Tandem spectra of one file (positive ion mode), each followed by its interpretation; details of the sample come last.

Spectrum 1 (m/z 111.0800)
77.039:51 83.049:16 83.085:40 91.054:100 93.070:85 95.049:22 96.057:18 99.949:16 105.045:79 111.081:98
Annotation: Ion formula C7H11O+; adduct and structure open. (p = 1.00). Retention time: 13.5 min.
Fragment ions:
- m/z 111.081 precursor
- m/z 95.049 C6H7O+ loss of CH4
- m/z 93.070 C7H9+ loss of H2O
- m/z 83.085 C6H11+ loss of CO
- m/z 83.049 C5H7O+ loss of C2H4
- m/z 77.039 C6H5+ loss of CH6O

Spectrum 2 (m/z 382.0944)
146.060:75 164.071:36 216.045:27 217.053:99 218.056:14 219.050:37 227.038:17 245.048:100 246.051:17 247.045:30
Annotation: C20H17ClN3O3+; most likely C20H16ClN3O3 as [M+H]+. No structure assigned. (p = 0.79). Retention time: 13.5 min.
Fragment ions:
- m/z 245.048 C13H10ClN2O+
- m/z 227.038 C13H8ClN2+
- m/z 217.053 C12H10ClN2+
- m/z 164.071 C9H10NO2+
- m/z 146.060 C9H8NO+

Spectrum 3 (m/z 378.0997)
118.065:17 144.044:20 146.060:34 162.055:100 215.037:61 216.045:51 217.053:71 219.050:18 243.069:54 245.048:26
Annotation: Likely calcium adduct ion: CaC17H22O7+. (p = 0.58). Retention time: 13.7 min.

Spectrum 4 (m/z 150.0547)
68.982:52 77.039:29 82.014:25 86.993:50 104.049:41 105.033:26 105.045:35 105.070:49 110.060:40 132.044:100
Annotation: C8H8NO2+; most likely C8H7NO2 as [M+H]+. No structure assigned. Some main peaks are unassigned, so the spectrum may be mixed. Retention time: 13.7 min.

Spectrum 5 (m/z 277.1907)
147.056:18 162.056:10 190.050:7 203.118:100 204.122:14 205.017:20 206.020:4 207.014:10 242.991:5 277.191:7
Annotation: Formula candidates: C16H25N2O2+, score 0.66. Top candidate: [M+H]+ of C16H24N2O2. If C16H25N2O2+: peaks explained: 203.118 C12H15N2O+, 162.056 C9H8NO2+, 147.056 C8H7N2O+. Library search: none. Retention time: 13.8 min.

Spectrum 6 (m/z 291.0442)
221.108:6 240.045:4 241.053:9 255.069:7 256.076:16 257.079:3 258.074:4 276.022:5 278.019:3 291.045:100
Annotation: C15H13Cl2N2+; most likely C15H12Cl2N2 as [M+H]+. No structure assigned. (p = 0.83). Retention time: 13.9 min.
Fragment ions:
- m/z 291.045 precursor
- m/z 276.022 C14H10Cl2N2+•
- m/z 256.076 C15H13ClN2+•
- m/z 255.069 C15H12ClN2+ loss of HCl
- m/z 241.053 C14H10ClN2+ loss of CH3Cl
- m/z 221.108 C15H13N2+ loss of Cl2

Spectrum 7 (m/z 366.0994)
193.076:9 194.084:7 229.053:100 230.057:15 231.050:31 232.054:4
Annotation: No confident formula. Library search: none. Retention time: 13.9 min.

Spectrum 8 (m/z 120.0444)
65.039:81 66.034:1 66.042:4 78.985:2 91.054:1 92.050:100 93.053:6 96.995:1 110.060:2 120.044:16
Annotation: Likely 2-Aminobenzoic acid, Nc1ccccc1C(=O)O or a close isomer (C7H7NO2, [M+H-H2O]+). (p = 0.75). Retention time: 14.1 min.
Ranked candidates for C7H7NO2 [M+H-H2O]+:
- 2-Aminobenzoic acid, Nc1ccccc1C(=O)O (0.47)
- none of these (0.53)
Fragment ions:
- m/z 120.044 precursor
- m/z 92.050 C6H6N+ loss of CO
- m/z 65.039 C5H5+ loss of C2HNO

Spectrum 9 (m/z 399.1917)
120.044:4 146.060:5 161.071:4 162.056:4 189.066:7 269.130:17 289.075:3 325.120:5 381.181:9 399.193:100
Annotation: Mass differences fit H2O to 381.181. Formula candidates: C22H27N2O5+, score 0.37. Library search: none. Retention time: 14.3 min.

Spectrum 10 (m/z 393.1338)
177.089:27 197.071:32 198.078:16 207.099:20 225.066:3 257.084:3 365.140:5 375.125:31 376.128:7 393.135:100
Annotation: Tentative composition C24H17N4O2+. (p = 0.79). Retention time: 14.6 min.
Fragment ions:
- m/z 393.135 precursor
- m/z 375.125 C24H15N4O+ loss of H2O
- m/z 365.140 C23H17N4O+ loss of CO
- m/z 225.066 C13H9N2O2+
- m/z 198.078 C12H10N2O+•
- m/z 197.071 C12H9N2O+

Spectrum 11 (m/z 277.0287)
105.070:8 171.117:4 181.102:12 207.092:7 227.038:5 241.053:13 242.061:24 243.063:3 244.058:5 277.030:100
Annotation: C14H11Cl2N2+; most likely C14H10Cl2N2 as [M+H]+. No structure assigned. (p = 0.85). Retention time: 14.7 min.
Fragment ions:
- m/z 277.030 precursor
- m/z 242.061 C14H11ClN2+•
- m/z 241.053 C14H10ClN2+ loss of HCl
- m/z 227.038 C13H8ClN2+ loss of CH3Cl
- m/z 207.092 C14H11N2+ loss of Cl2
- m/z 105.070 C8H9+

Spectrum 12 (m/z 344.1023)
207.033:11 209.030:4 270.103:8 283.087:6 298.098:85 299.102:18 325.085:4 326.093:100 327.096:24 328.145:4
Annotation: C20H14N3O3+; most likely C20H13N3O3 as [M+H]+. No structure assigned. This scan alone may not settle the call. (p = 0.84). Retention time: 14.8 min.
Fragment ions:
- m/z 326.093 C20H12N3O2+ loss of H2O
- m/z 298.098 C19H12N3O+ loss of CH2O2
- m/z 283.087 C19H11N2O+ loss of CH3NO2
- m/z 270.103 C18H12N3+ loss of C2H2O3

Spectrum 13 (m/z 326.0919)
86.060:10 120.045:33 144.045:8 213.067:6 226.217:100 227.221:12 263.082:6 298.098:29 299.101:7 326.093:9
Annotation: C20H12N3O2+; most likely C20H11N3O2 as [M+H]+. No structure assigned. Some main peaks are unassigned, so the spectrum may be mixed. Retention time: 14.9 min.

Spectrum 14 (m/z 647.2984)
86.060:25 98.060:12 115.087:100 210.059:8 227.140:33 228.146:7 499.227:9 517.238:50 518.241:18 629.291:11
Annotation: Mass differences fit H2O to 629.291. Small ions: 115.087 C5H11N2O+, 86.060 C4H8NO+. Formula candidates: C33H47N2O9S+, score 0.16. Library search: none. Retention time: 14.9 min.

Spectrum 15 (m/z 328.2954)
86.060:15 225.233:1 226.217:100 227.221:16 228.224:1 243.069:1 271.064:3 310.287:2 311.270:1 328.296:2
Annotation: C18H38N3O2+; most likely C18H37N3O2 as [M+H]+. No structure assigned. (p = 0.89). Retention time: 14.9 min.
Ranked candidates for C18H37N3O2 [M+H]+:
- CCCCCCCCCCCC(=O)NCCNCCNC(C)=O (in silico) (0.20)
- none of these (0.80)
Fragment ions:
- m/z 328.296 precursor
- m/z 226.217 C14H28NO+
- m/z 86.060 C4H8NO+

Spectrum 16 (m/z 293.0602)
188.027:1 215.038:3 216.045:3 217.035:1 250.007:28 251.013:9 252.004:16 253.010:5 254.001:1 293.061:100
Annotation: C15H15Cl2N2+; most likely C15H14Cl2N2 as [M+H]+. No structure assigned. (p = 0.82). Retention time: 15.0 min.
Fragment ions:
- m/z 293.061 precursor
- m/z 251.013 C12H9Cl2N2+ loss of C3H6
- m/z 250.007 C12H8Cl2N2+•
- m/z 216.045 C12H9ClN2+•
- m/z 215.038 C12H8ClN2+ loss of C3H7Cl

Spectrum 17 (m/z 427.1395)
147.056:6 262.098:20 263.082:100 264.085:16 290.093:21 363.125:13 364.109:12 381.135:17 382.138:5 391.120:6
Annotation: C24H19N4O4+; most likely C24H18N4O4 as [M+H]+. No structure assigned. (p = 0.72). Retention time: 15.0 min.
Ranked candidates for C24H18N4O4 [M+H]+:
- NC(=O)c1ccc(NC(=O)CN2C(=O)c3ccccc3N3C(=O)c4ccccc4C23)cc1 (0.17)
- none of these (0.83)
Fragment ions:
- m/z 391.120 C24H15N4O2+ loss of 2 H2O
- m/z 381.135 C23H17N4O2+ loss of CH2O2
- m/z 364.109 C23H14N3O2+ loss of CH5NO2
- m/z 363.125 C23H15N4O+ loss of CH2O2 + H2O
- m/z 290.093 C17H12N3O2+
- m/z 263.082 C16H11N2O2+
- m/z 262.098 C16H12N3O+
- m/z 147.056 C8H7N2O+

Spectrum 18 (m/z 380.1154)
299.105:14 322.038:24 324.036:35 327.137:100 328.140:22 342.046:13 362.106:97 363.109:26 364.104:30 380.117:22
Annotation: C21H19ClN3O2+; most likely C21H18ClN3O2 as [M+H]+. No structure assigned. (p = 0.79). Retention time: 15.0 min.
Fragment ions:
- m/z 380.117 precursor
- m/z 362.106 C21H17ClN3O+ loss of H2O
- m/z 327.137 C21H17N3O+•
- m/z 322.038 C17H9ClN3O2+ loss of C4H10

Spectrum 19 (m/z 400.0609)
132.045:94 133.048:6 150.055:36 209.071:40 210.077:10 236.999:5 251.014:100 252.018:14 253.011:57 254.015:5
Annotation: Formula candidates: C14H14N3O11+, score 0.42. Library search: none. Retention time: 15.1 min.

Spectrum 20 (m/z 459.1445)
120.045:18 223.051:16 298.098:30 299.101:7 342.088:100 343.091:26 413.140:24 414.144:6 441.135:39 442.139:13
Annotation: Mass differences fit H2O to 441.135, CH2O2 to 413.140. Formula candidates: C19H27N2O9S+, score 0.09. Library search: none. Retention time: 15.1 min.

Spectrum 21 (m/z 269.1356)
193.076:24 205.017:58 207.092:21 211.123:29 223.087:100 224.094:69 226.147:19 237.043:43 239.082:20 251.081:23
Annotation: Likely calcium adduct ion: CaC12H25N2S+. (p = 0.62). Retention time: 15.1 min.

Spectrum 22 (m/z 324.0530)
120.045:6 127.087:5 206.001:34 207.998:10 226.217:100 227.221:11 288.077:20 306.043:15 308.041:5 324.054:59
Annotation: Ion formula C17H11ClN3O2+; adduct and structure open. Another ion of the same compound would help confirm this. Retention time: 15.1 min.

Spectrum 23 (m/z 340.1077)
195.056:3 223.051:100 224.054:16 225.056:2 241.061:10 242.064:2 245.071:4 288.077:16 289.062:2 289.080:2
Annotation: No confident formula. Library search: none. Retention time: 15.1 min.

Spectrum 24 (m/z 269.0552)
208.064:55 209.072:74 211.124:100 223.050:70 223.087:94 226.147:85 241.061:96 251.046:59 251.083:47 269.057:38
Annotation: C14H9N2O4+; most likely C14H8N2O4 as [M+H]+. No structure assigned. Some main peaks are unassigned, so the spectrum may be mixed. Retention time: 15.3 min.

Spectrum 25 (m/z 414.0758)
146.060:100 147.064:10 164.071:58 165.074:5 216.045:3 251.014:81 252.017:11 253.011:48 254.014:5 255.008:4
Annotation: Formula candidates: C16H17FN3O7S+, score 0.34; C15H16N3O11+, score 0.11. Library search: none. Retention time: 15.5 min.

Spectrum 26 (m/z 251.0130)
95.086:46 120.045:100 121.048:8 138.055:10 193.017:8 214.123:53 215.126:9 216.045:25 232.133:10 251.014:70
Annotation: No confident formula. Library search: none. Retention time: 15.5 min.

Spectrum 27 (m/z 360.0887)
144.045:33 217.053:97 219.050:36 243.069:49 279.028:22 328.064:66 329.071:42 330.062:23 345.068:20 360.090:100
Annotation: Mass differences fit CH4O to 328.064. No confident formula. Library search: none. Retention time: 15.6 min.

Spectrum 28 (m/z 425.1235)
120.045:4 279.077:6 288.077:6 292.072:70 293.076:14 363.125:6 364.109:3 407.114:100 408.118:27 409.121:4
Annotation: Mass differences fit H2O to 407.114. Formula candidates: C22H16F3N4O2+, score 0.25. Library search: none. Retention time: 15.7 min.

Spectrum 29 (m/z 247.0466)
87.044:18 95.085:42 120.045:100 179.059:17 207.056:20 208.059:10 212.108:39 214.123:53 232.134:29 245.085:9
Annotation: Ion formula C13H8N2NaO2+; adduct and structure open. This scan alone may not settle the call. Some main peaks are unassigned, so the spectrum may be mixed. Retention time: 15.8 min.

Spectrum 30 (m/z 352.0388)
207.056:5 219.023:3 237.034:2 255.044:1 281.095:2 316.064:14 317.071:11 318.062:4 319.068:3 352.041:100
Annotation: C19H12Cl2N3+; most likely C19H11Cl2N3 as [M+H]+. No structure assigned. (p = 0.86). Retention time: 15.8 min.
Ranked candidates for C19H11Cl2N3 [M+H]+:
- Cc1cc(-c2ccc(Cl)c(Cl)c2)n2c(nc3ccccc32)c1C#N (0.09)
- Clc1ccc2[nH]cc(-c3nccc4c3[nH]c3ccc(Cl)cc34)c2c1 (in silico) (0.09)
- Clc1ccc2c(-c3nccc4c3[nH]c3ccc(Cl)cc34)c[nH]c2c1 (in silico) (0.05)
- none of these (0.77)
Fragment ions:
- m/z 352.041 precursor
- m/z 317.071 C19H12ClN3+•
- m/z 316.064 C19H11ClN3+ loss of HCl
- m/z 237.034 C15H8ClN+•

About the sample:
Organism: Pseudomonas aurantiaca
Acquired on: maXis
Preparation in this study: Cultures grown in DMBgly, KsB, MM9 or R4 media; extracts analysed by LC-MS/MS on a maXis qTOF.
Strain: PB-St2
Data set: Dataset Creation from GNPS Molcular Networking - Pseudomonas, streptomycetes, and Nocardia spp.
